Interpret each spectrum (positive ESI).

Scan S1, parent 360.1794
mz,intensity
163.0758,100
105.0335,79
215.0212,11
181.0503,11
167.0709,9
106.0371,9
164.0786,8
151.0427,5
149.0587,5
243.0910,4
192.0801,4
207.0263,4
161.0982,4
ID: [M+NH4]+ of C20H22O5; best candidate, uncertain: Di(propylene glycol) dibenzoate, CC(COCC(C)OC(=O)c1ccccc1)OC(=O)c1ccccc1. Class: Benzene and substituted derivatives. Retention 191 s.
Candidates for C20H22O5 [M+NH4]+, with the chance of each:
  Di(propylene glycol) dibenzoate, CC(COCC(C)OC(=O)c1ccccc1)OC(=O)c1ccccc1, p=0.61
  2-(2-benzoyloxypropoxy)propyl benzoate, CC(COC(=O)c1ccccc1)OCC(C)OC(=O)c1ccccc1, p=0.14
  2-(1-benzoyloxypropan-2-yloxy)propyl benzoate, CC(COC(=O)c1ccccc1)OC(C)COC(=O)c1ccccc1, p=0.06
  3-(3-benzoyloxypropoxy)propyl benzoate, O=C(OCCCOCCCOC(=O)c1ccccc1)c1ccccc1, p=0.04
  none of these, p=0.15
Annotated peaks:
  m/z 105.0335 C7H5O+
  m/z 149.0587 C9H9O2+
  m/z 161.0982 C11H13O+
  m/z 163.0758 C10H11O2+
  m/z 167.0709 C9H11O3+
  m/z 181.0503 C9H9O4+
  m/z 192.0801 C14H10N+

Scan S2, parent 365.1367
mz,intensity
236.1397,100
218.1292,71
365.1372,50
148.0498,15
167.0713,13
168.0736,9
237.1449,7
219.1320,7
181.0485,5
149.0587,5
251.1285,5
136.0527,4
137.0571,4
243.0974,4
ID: Ion C20H22NaO5+, likely [M+Na]+ of C20H22O5; structure open. Class: Benzene and substituted derivatives. A better scan would help confirm this. Retention 196 s.
Candidates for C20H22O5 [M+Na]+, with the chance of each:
  Di(propylene glycol) dibenzoate, CC(COCC(C)OC(=O)c1ccccc1)OC(=O)c1ccccc1, p=0.20
  2-(2-benzoyloxypropoxy)propyl benzoate, CC(COC(=O)c1ccccc1)OCC(C)OC(=O)c1ccccc1, p=0.15
  3-(3-benzoyloxypropoxy)propyl benzoate, O=C(OCCCOCCCOC(=O)c1ccccc1)c1ccccc1, p=0.10
  2-(1-benzoyloxypropan-2-yloxy)propyl benzoate, CC(COC(=O)c1ccccc1)OC(C)COC(=O)c1ccccc1, p=0.05
  none of these, p=0.50
Annotated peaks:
  m/z 137.0571 C6H10NaO2+
  m/z 167.0713 C9H11O3+
  m/z 243.0974 C13H16NaO3+
  m/z 365.1372 precursor

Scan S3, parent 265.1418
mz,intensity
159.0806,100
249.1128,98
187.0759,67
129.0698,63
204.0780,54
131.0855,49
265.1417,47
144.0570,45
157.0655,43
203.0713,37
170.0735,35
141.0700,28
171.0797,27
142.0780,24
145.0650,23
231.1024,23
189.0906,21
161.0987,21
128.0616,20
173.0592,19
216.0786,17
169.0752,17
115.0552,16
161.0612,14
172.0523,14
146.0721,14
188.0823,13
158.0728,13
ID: Candidate ion formulas, none certain: C15H21O4+, score 0.17. Retention 197 s.

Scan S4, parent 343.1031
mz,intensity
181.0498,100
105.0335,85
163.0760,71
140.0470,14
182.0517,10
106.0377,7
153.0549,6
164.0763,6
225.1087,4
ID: [M+H-H2O]+ of C15H20O10; a weak lead is COc1cc(C(=O)OCC2OC(O)C(O)C(O)C2O)cc(OC)c1O or something close to it. Retention 199 s.
Candidates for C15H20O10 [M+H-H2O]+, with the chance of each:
  COc1cc(C(=O)OCC2OC(O)C(O)C(O)C2O)cc(OC)c1O, p=0.30
  Benzoic acid + 1O, 2MeO, O-Hex, COc1cc(C(=O)OC2OC(CO)C(O)C(O)C2O)cc(OC)c1O, p=0.08
  COc1cc(C(=O)OC2C(O)OC(CO)C(O)C2O)cc(OC)c1O, p=0.05
  COc1cc(C(=O)OC2C(O)C(O)OC(CO)C2O)cc(OC)c1O (in silico), p=0.04
  none of these, p=0.53
Annotated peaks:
  m/z 105.0335 C7H5O+
  m/z 153.0549 C8H9O3+
  m/z 163.0760 C10H11O2+
  m/z 181.0498 C9H9O4+

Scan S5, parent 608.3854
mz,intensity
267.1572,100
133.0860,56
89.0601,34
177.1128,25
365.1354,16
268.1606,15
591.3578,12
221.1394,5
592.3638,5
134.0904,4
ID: Likely HO-PEG13-OH, OCCOCCOCCOCCOCCOCCOCCOCCOCCOCCOCCOCCOCCO (C26H54O14, [M+NH4]+). Class: Organooxygen compounds. Retention 203 s.
Candidates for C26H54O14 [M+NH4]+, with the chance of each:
  HO-PEG13-OH, OCCOCCOCCOCCOCCOCCOCCOCCOCCOCCOCCOCCOCCO, p=0.72
  none of these, p=0.28
Annotated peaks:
  m/z 89.0601 C4H9O2+ (piece *CCOCCO)
  m/z 133.0860 C6H13O3+ (piece *CCOCCOCCO)
  m/z 177.1128 C8H17O4+ (piece *CCOCCOCCOCCO)
  m/z 221.1394 C10H21O5+ (piece *CCOCCOCCOCCOCCO)
  m/z 267.1572 C15H23O4+
  m/z 591.3578 C26H55O14+

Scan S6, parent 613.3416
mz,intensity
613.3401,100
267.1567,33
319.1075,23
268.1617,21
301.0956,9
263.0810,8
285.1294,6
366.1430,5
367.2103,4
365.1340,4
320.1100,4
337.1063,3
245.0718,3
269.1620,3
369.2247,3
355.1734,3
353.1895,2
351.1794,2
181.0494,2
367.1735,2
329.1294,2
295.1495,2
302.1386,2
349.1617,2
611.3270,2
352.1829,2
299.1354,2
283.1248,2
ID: Likely HO-PEG13-OH, OCCOCCOCCOCCOCCOCCOCCOCCOCCOCCOCCOCCOCCO (C26H54O14, [M+Na]+). This ion alone may not settle the call. Retention 205 s.
Annotated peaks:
  m/z 299.1354 C11H23O9+
  m/z 301.0956 C13H17O8+
  m/z 365.1340 C11H25O13+
  m/z 613.3401 precursor

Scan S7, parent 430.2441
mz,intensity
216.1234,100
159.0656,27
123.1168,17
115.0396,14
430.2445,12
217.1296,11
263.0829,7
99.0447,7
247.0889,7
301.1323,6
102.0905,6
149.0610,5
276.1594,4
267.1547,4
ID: Likely COC(=O)CCC(=O)OCCN1C(C)(C)CC(OC(=O)CCC(=O)OC)CC1(C)C (C21H35NO8, [M+H]+). Class: Carboxylic acids and derivatives. Retention 207 s.
Candidates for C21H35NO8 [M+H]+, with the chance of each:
  COC(=O)CCC(=O)OCCN1C(C)(C)CC(OC(=O)CCC(=O)OC)CC1(C)C, p=0.76
  none of these, p=0.24
Annotated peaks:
  m/z 99.0447 C5H7O2+
  m/z 102.0905 C5H12NO+
  m/z 115.0396 C5H7O3+ (piece *C(=O)CCC(=O)OC)
  m/z 123.1168 C9H15+
  m/z 149.0610 C9H9O2+
  m/z 159.0656 C7H11O4+ (piece *CCOC(=O)CCC(=O)OC)
  m/z 216.1234 C10H18NO4+
  m/z 301.1323 C14H21O7+
  m/z 430.2445 precursor

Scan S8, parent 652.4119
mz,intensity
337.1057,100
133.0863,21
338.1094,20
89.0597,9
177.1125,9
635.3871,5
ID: Tentative composition C28H62NO15+. Retention 208 s.

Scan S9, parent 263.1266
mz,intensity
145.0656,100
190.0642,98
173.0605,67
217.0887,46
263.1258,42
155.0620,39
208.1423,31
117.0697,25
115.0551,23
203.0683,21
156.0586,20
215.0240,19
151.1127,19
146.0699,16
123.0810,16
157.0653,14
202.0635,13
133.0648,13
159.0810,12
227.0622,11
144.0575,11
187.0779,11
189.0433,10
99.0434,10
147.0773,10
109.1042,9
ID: Tentative composition C15H19O4+. A better scan would help confirm this. Retention 210 s.
Annotated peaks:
  m/z 99.0434 C5H7O2+
  m/z 115.0551 C9H7+
  m/z 117.0697 C9H9+
  m/z 123.0810 C8H11O+
  m/z 133.0648 C9H9O+
  m/z 145.0656 C10H9O+
  m/z 151.1127 C10H15O+
  m/z 157.0653 C11H9O+
  m/z 159.0810 C11H11O+
  m/z 173.0605 C11H9O2+
  m/z 187.0779 C12H11O2+
  m/z 203.0683 C12H11O3+
  m/z 217.0887 C13H13O3+
  m/z 263.1258 precursor

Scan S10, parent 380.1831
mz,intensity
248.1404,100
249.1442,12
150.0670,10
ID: Likely CCCCCC(=O)Cc1cnc2ccn(C3OC(CO)C(O)C3O)c(=O)n12 (C18H25N3O6, [M+H]+). Retention 213 s.
Candidates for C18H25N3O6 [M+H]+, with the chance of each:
  CCCCCC(=O)Cc1cnc2ccn(C3OC(CO)C(O)C3O)c(=O)n12, p=0.73
  none of these, p=0.27
Annotated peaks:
  m/z 150.0670 C7H8N3O+
  m/z 248.1404 C13H18N3O2+ (piece *n1ccc2ncc(CC(=O)CCCCC)n2c1=O)

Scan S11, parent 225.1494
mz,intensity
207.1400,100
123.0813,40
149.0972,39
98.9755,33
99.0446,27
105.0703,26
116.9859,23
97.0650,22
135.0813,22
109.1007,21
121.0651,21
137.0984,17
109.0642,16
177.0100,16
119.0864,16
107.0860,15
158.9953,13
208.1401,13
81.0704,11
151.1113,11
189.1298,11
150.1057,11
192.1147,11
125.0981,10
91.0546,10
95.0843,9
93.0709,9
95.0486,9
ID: Ion C13H21O3+, likely [M+H]+ of C13H20O3; structure open. A better scan would help confirm this. Retention 214 s.
Annotated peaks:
  m/z 81.0704 C6H9+
  m/z 91.0546 C7H7+
  m/z 93.0709 C7H9+
  m/z 95.0486 C6H7O+
  m/z 95.0843 C7H11+
  m/z 97.0650 C6H9O+
  m/z 99.0446 C5H7O2+
  m/z 105.0703 C8H9+
  m/z 107.0860 C8H11+
  m/z 109.0642 C7H9O+
  m/z 109.1007 C8H13+
  m/z 119.0864 C9H11+
  m/z 121.0651 C8H9O+
  m/z 123.0813 C8H11O+
  m/z 125.0981 C8H13O+
  m/z 135.0813 C9H11O+
  m/z 149.0972 C10H13O+
  m/z 151.1113 C10H15O+
  m/z 189.1298 C13H17O+
  m/z 207.1400 C13H19O2+

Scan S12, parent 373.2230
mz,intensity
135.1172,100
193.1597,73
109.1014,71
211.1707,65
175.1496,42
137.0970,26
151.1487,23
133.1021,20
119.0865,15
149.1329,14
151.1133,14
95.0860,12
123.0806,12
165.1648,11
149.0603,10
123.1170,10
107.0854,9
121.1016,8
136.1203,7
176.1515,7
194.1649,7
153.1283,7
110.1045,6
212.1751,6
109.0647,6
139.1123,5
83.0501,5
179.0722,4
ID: Ion C19H33O7+, likely [M+H]+ of C19H32O7; structure open. Class: Fatty Acyls. Retention 215 s.
Candidates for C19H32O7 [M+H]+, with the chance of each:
  CC1=CC(=O)CC(C)(C)C1CCC(C)OC1OC(CO)C(O)C(O)C1O, p=0.12
  none of these, p=0.88
Annotated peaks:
  m/z 83.0501 C5H7O+
  m/z 95.0860 C7H11+
  m/z 107.0854 C8H11+
  m/z 109.0647 C7H9O+
  m/z 109.1014 C8H13+
  m/z 119.0865 C9H11+
  m/z 121.1016 C9H13+
  m/z 123.0806 C8H11O+
  m/z 123.1170 C9H15+
  m/z 133.1021 C10H13+
  m/z 135.1172 C10H15+
  m/z 137.0970 C9H13O+
  m/z 139.1123 C9H15O+
  m/z 149.0603 C9H9O2+
  m/z 149.1329 C11H17+
  m/z 151.1133 C10H15O+
  m/z 151.1487 C11H19+
  m/z 153.1283 C10H17O+
  m/z 165.1648 C12H21+
  m/z 175.1496 C13H19+
  m/z 179.0722 C10H11O3+
  m/z 193.1597 C13H21O+
  m/z 211.1707 C13H23O2+

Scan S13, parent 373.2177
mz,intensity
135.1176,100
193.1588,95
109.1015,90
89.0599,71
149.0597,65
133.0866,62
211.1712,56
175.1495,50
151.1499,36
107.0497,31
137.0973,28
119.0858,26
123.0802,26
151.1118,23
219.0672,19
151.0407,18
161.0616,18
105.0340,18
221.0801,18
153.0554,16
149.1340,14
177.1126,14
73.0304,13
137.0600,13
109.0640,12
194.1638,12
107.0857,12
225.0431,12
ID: [M+H]+ of C19H32O7; a weak lead is CC1=C(CCC(C)OC2OC(CO)C(O)C(O)C2O)C(C)(C)CC(=O)C1 or something close to it. A better scan would help confirm this. Retention 216 s.
Candidates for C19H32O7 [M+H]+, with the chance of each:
  CC1=C(CCC(C)OC2OC(CO)C(O)C(O)C2O)C(C)(C)CC(=O)C1, p=0.45
  none of these, p=0.55
Annotated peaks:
  m/z 73.0304 C3H5O2+
  m/z 89.0599 C4H9O2+
  m/z 105.0340 C7H5O+
  m/z 107.0497 C7H7O+
  m/z 107.0857 C8H11+
  m/z 109.0640 C7H9O+
  m/z 109.1015 C8H13+
  m/z 119.0858 C9H11+
  m/z 123.0802 C8H11O+
  m/z 133.0866 C6H13O3+
  m/z 135.1176 C10H15+
  m/z 137.0600 C8H9O2+
  m/z 137.0973 C9H13O+
  m/z 149.0597 C9H9O2+
  m/z 149.1340 C11H17+
  m/z 151.0407 C8H7O3+
  m/z 151.1118 C10H15O+
  m/z 151.1499 C11H19+
  m/z 153.0554 C8H9O3+
  m/z 161.0616 C10H9O2+
  m/z 175.1495 C13H19+
  m/z 177.1126 C8H17O4+
  m/z 193.1588 C13H21O+
  m/z 211.1712 C13H23O2+

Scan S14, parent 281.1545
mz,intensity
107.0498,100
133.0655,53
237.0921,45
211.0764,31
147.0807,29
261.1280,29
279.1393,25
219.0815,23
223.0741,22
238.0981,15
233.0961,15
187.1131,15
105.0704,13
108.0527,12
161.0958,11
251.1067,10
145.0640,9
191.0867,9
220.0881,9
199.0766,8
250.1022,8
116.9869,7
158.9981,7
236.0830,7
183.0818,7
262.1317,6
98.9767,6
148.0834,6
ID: Ion C19H21O2+, likely [M+H]+ of C19H20O2; structure open. Retention 218 s.
Annotated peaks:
  m/z 105.0704 C8H9+
  m/z 107.0498 C7H7O+
  m/z 133.0655 C9H9O+
  m/z 145.0640 C10H9O+
  m/z 147.0807 C10H11O+
  m/z 161.0958 C11H13O+
  m/z 183.0818 C13H11O+
  m/z 187.1131 C13H15O+
  m/z 191.0867 C15H11+
  m/z 199.0766 C13H11O2+
  m/z 211.0764 C14H11O2+
  m/z 219.0815 C16H11O+
  m/z 223.0741 C15H11O2+
  m/z 233.0961 C17H13O+
  m/z 237.0921 C16H13O2+
  m/z 251.1067 C17H15O2+

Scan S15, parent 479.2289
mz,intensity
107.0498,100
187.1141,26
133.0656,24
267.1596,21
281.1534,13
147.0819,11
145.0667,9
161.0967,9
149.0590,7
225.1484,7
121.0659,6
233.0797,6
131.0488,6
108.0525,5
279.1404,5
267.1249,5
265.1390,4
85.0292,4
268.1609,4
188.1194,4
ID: Ion C25H35O9+, likely [M+H]+ of C25H34O9; structure open. Retention 218 s.
Candidates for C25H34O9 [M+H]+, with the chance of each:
  OCC1OC(OC(CCc2ccc(O)cc2)CC(O)CCc2ccc(O)cc2)C(O)C(O)C1O, p=0.23
  none of these, p=0.77
Annotated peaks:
  m/z 85.0292 C4H5O2+
  m/z 107.0498 C7H7O+
  m/z 121.0659 C8H9O+
  m/z 131.0488 C9H7O+
  m/z 133.0656 C9H9O+
  m/z 145.0667 C10H9O+
  m/z 147.0819 C10H11O+
  m/z 149.0590 C9H9O2+
  m/z 161.0967 C11H13O+
  m/z 187.1141 C13H15O+
  m/z 225.1484 C13H21O3+
  m/z 233.0797 C13H13O4+
  m/z 267.1249 C14H19O5+
  m/z 267.1596 C15H23O4+
  m/z 281.1534 C19H21O2+

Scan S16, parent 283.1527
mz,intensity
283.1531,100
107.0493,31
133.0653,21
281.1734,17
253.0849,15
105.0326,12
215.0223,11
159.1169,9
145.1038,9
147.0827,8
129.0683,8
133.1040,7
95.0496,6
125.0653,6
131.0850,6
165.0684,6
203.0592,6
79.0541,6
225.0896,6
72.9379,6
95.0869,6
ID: Ion C15H23O5+, likely [M+H]+ of C15H22O5; structure open. A better scan would help confirm this. Retention 219 s.
Annotated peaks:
  m/z 79.0541 C6H7+
  m/z 95.0496 C6H7O+
  m/z 95.0869 C7H11+
  m/z 105.0326 C7H5O+
  m/z 107.0493 C7H7O+
  m/z 129.0683 C10H9+
  m/z 131.0850 C10H11+
  m/z 133.0653 C9H9O+
  m/z 159.1169 C12H15+
  m/z 165.0684 C13H9+
  m/z 283.1531 precursor

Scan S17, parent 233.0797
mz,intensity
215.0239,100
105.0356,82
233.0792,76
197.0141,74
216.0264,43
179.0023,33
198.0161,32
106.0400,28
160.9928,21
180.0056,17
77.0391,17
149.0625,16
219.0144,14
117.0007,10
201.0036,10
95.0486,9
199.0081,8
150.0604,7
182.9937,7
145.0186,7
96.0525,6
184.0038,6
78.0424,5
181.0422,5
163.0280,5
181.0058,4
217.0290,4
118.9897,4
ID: Ion formula C11H14NaO4+; adduct and structure open. This ion alone may not settle the call. Much of the strong signal is not assigned to this ion. Retention 222 s.

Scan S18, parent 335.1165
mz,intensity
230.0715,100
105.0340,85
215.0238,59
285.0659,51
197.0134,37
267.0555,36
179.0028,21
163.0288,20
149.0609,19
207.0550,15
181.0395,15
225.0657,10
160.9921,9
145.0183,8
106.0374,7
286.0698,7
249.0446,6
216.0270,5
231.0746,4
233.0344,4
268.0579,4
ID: Reads as metal adduct ion. Retention 223 s.

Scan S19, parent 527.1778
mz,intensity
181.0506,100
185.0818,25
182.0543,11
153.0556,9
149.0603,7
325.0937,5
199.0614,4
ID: [M+H]+ of C24H30O13; a weak lead is COc1cc(C(=O)OCC2OC(Oc3cc(OC)c(OC)c(OC)c3)C(O)C(O)C2O)cc(OC)c1O or something close to it. Class: Tannins. Retention 224 s.
Candidates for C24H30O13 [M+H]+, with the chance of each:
  COc1cc(C(=O)OCC2OC(Oc3cc(OC)c(OC)c(OC)c3)C(O)C(O)C2O)cc(OC)c1O, p=0.12
  COc1cc(OC)c(OC2OC(COC(=O)c3cc(OC)c(O)c(OC)c3)C(O)C(O)C2O)c(OC)c1 (in silico), p=0.04
  none of these, p=0.84
Annotated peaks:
  m/z 149.0603 C9H9O2+
  m/z 153.0556 C8H9O3+
  m/z 181.0506 C9H9O4+
  m/z 185.0818 C9H13O4+
  m/z 199.0614 C9H11O5+
  m/z 325.0937 C15H17O8+

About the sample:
Organism listed for the study: Homo sapiens
MS platform: maXis
Preparation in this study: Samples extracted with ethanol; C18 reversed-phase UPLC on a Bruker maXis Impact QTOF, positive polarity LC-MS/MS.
This injection: method: C18 RP-UPLC maXis Impact positive mode
Accession: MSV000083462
